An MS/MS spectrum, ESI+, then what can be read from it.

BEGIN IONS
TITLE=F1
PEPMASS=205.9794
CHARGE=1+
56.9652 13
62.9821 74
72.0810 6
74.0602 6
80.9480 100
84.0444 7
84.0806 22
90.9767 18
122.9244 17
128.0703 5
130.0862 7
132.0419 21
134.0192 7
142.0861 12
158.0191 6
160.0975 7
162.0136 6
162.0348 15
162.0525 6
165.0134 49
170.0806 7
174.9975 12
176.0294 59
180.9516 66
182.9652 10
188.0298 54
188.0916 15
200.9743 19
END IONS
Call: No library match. No confident formula. Retention 16 s.

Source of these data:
Source: Homo sapiens
Mass spectrometer: Q Exactive
Study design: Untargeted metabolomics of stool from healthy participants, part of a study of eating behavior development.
Material: stool
Clinical group: healthy
Extract: ethanol-water (9:1)
Method: C18 RP-UHPLC, Q Exactive, positive mode
Project: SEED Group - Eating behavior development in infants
